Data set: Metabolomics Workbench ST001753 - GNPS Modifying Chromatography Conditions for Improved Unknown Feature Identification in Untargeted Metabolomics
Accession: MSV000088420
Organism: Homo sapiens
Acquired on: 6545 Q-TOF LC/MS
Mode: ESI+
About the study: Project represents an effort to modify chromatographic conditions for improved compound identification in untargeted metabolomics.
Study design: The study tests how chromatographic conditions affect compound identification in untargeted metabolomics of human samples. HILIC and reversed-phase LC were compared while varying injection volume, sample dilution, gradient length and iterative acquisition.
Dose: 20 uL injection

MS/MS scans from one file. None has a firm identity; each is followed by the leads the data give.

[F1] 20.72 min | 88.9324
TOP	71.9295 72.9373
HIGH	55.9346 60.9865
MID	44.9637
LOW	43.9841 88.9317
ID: Reads as inorganic or metal-containing ion. Estimated probability 0.80.

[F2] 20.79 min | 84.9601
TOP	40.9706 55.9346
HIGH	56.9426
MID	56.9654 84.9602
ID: Reads as inorganic or metal-containing ion. Estimated probability 0.80.

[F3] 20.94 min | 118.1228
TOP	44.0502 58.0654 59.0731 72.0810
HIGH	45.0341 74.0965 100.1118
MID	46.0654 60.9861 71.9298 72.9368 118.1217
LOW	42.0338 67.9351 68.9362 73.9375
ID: [M+H]+ of C6H15NO, probably N,N-Diethylethanolamine, CCN(CC)CCO. Likely class: Organonitrogen compounds. Estimated probability 0.80.
Structure candidates for C6H15NO [M+H]+, most likely first: N,N-Diethylethanolamine, CCN(CC)CCO, p=0.80; other, p=0.20
Annotated peaks: 118.1217: C6H16NO+ precursor; 100.1118: C6H14N+ (loss of H2O); 74.0965: C4H12N+ (loss of C2H4O); 72.0810: C4H10N+ (loss of C2H6O); 58.0654: C3H8N+ (loss of C3H8O); 46.0654: C2H8N+ (loss of C4H8O); 45.0341: C2H5O+ (loss of C4H11N); 44.0502: C2H6N+ (loss of C4H10O)

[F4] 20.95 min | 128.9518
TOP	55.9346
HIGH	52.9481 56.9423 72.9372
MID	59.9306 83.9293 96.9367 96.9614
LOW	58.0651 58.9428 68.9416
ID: Reads as inorganic or metal-containing ion. Estimated probability 0.80.

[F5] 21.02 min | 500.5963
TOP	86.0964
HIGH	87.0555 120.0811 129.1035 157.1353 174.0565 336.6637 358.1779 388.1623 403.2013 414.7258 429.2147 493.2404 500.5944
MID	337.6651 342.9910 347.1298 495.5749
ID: Low-mass fragments fit 120.0811 C8H10N+, 87.0555 C3H7N2O+, 86.0964 C5H12N+. Often a marker: 120.0811 (phenylalanine immonium), 86.0964 (leucine or isoleucine immonium); isomers are possible. Formula: undetermined. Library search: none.

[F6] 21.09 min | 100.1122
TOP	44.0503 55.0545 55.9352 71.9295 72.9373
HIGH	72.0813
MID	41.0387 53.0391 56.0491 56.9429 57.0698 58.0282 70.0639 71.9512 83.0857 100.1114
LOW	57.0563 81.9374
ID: Ion C6H14N+, likely [M+H]+ of C6H13N; structure open.

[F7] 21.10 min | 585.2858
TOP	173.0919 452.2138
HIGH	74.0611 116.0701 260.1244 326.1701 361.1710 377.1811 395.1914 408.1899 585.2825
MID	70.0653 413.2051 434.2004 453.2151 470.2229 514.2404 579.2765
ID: Best ion formula, uncertain: C25H41N6O10+. Estimated probability 0.58.
Annotated peaks: 585.2825: C25H41N6O10+ precursor; 514.2404: C23H36N3O10+ (loss of C2H5N3); 470.2229: C20H32N5O8+; 452.2138: C20H30N5O7+; 413.2051: C20H31NO8+•; 408.1899: C20H28N2O7+•; 361.1710: C14H25N4O7+; 326.1701: C15H24N3O5+; 260.1244: C10H18N3O5+; 173.0919: C7H13N2O3+; 116.0701: C5H10NO2+; 70.0653: C4H8N+

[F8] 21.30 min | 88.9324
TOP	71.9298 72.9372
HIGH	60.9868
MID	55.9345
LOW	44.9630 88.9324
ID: Reads as inorganic or metal-containing ion. Estimated probability 0.80.

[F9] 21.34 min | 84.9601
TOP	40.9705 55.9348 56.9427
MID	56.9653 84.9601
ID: Reads as inorganic or metal-containing ion. Estimated probability 0.80.

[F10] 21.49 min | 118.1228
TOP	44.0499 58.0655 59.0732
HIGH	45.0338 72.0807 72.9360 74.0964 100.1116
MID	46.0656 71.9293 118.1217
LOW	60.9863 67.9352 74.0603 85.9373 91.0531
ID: [M+H]+ of C6H15NO, probably N,N-Diethylethanolamine, CCN(CC)CCO. Likely class: Organonitrogen compounds. Estimated probability 0.80.
Structure candidates for C6H15NO [M+H]+, most likely first: N,N-Diethylethanolamine, CCN(CC)CCO, p=0.80; other, p=0.20
Annotated peaks: 118.1217: C6H16NO+ precursor; 100.1116: C6H14N+ (loss of H2O); 74.0964: C4H12N+ (loss of C2H4O); 72.0807: C4H10N+ (loss of C2H6O); 58.0655: C3H8N+ (loss of C3H8O); 46.0656: C2H8N+ (loss of C4H8O); 45.0338: C2H5O+ (loss of C4H11N); 44.0499: C2H6N+ (loss of C4H10O)

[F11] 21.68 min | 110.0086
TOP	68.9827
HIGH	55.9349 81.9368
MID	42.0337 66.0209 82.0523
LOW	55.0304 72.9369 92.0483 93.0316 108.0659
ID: Reads as inorganic or metal-containing ion. Estimated probability 0.80.

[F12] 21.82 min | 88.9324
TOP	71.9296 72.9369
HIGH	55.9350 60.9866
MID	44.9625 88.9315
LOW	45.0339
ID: Reads as inorganic or metal-containing ion. Estimated probability 0.80.

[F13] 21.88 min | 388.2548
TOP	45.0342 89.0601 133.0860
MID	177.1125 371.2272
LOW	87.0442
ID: [M+NH4]+ of C16H34O9, probably Octaethylene glycol, OCCOCCOCCOCCOCCOCCOCCOCCO. Likely class: Organooxygen compounds. Estimated probability 0.87.
Structure candidates for C16H34O9 [M+NH4]+, most likely first: Octaethylene glycol, OCCOCCOCCOCCOCCOCCOCCOCCO, p=0.87; other, p=0.13
Annotated peaks: 371.2272: C16H35O9+ (loss of NH3); 177.1125: C8H17O4+ (*CCOCCOCCOCCO); 133.0860: C6H13O3+ (*CCOCCOCCO); 89.0601: C4H9O2+ (*CCOCCO); 45.0342: C2H5O+

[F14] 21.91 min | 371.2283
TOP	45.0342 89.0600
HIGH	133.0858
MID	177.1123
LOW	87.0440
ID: [M+H]+ of C16H34O9, probably Octaethylene glycol, OCCOCCOCCOCCOCCOCCOCCOCCO. Likely class: Organooxygen compounds. Estimated probability 0.85.
Structure candidates for C16H34O9 [M+H]+, most likely first: Octaethylene glycol, OCCOCCOCCOCCOCCOCCOCCOCCO, p=0.85; other, p=0.15
Annotated peaks: 177.1123: C8H17O4+ (*CCOCCOCCOCCO); 133.0858: C6H13O3+ (*CCOCCOCCO); 89.0600: C4H9O2+ (*CCOCCO); 45.0342: C2H5O+

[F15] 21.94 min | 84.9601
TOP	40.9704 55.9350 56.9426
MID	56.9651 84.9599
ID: Reads as inorganic or metal-containing ion. Estimated probability 0.80.

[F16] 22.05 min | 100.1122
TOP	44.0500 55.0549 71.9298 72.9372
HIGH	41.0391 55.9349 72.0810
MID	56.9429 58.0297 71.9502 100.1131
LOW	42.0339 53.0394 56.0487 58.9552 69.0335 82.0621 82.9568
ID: Ion C6H14N+, likely [M+H]+ of C6H13N; structure open. Some main peaks are unassigned, so the spectrum may be mixed.

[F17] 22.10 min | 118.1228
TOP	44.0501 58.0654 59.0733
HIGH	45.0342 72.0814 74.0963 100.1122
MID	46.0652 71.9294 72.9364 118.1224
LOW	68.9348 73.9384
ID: [M+H]+ of C6H15NO, probably N,N-Diethylethanolamine, CCN(CC)CCO. Likely class: Organonitrogen compounds. Estimated probability 0.80.
Structure candidates for C6H15NO [M+H]+, most likely first: N,N-Diethylethanolamine, CCN(CC)CCO, p=0.80; other, p=0.20
Annotated peaks: 118.1224: C6H16NO+ precursor; 100.1122: C6H14N+ (loss of H2O); 74.0963: C4H12N+ (loss of C2H4O); 72.0814: C4H10N+ (loss of C2H6O); 58.0654: C3H8N+ (loss of C3H8O); 46.0652: C2H8N+ (loss of C4H8O); 45.0342: C2H5O+ (loss of C4H11N); 44.0501: C2H6N+ (loss of C4H10O)

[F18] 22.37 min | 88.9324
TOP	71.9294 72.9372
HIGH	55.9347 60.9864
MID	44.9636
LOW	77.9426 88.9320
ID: Reads as inorganic or metal-containing ion. Estimated probability 0.80.

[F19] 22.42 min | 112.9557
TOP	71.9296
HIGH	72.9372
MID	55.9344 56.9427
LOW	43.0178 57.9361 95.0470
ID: Reads as inorganic or metal-containing ion. Estimated probability 0.80.

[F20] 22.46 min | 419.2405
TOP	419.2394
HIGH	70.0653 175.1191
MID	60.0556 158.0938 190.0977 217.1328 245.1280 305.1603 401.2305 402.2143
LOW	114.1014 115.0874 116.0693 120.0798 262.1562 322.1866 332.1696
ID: Likely prolylphenylalanylarginine, NC(N)=NCCCC(NC(=O)C(Cc1ccccc1)NC(=O)C1CCCN1)C(=O)O or a close isomer (C20H30N6O4, [M+H]+). Likely class: Polypeptides. Estimated probability 0.76.
Structure candidates for C20H30N6O4 [M+H]+, most likely first: prolylphenylalanylarginine, NC(N)=NCCCC(NC(=O)C(Cc1ccccc1)NC(=O)C1CCCN1)C(=O)O, p=0.76; other, p=0.24
Annotated peaks: 419.2394: C20H31N6O4+ precursor; 402.2143: C20H28N5O4+ (loss of NH3); 401.2305: C20H29N6O3+ (loss of H2O); 322.1866: C15H24N5O3+ (loss of C5H7NO); 305.1603: C15H21N4O3+; 245.1280: C14H17N2O2+; 217.1328: C13H17N2O+; 190.0977: C10H12N3O+; 175.1191: C6H15N4O2+; 120.0798: C8H10N+; 70.0653: C4H8N+

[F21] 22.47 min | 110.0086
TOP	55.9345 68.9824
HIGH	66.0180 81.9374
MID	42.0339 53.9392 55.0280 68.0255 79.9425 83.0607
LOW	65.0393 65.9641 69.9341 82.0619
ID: Reads as inorganic or metal-containing ion. Estimated probability 0.80.

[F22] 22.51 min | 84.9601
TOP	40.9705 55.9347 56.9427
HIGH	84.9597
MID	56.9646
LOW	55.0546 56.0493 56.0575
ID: Reads as inorganic or metal-containing ion. Estimated probability 0.80.

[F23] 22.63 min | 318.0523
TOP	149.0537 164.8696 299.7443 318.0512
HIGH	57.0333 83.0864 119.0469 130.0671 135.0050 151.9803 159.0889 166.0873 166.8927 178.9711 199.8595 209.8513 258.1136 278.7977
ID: The ion is C12H13N3NaO4S+. This ion alone may not settle the call.

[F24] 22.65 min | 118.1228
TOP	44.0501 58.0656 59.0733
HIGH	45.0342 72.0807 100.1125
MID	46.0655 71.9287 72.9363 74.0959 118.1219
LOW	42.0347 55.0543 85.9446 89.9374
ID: [M+H]+ of C6H15NO, probably N,N-Diethylethanolamine, CCN(CC)CCO. Likely class: Organonitrogen compounds. Estimated probability 0.80.
Structure candidates for C6H15NO [M+H]+, most likely first: N,N-Diethylethanolamine, CCN(CC)CCO, p=0.80; other, p=0.20
Annotated peaks: 118.1219: C6H16NO+ precursor; 100.1125: C6H14N+ (loss of H2O); 74.0959: C4H12N+ (loss of C2H4O); 72.0807: C4H10N+ (loss of C2H6O); 58.0656: C3H8N+ (loss of C3H8O); 46.0655: C2H8N+ (loss of C4H8O); 45.0342: C2H5O+ (loss of C4H11N); 44.0501: C2H6N+ (loss of C4H10O)

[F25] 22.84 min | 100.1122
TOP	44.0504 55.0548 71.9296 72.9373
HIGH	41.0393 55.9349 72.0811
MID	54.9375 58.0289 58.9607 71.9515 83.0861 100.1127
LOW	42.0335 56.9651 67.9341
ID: Ion C6H14N+, likely [M+H]+ of C6H13N; structure open. Some main peaks are unassigned, so the spectrum may be mixed.
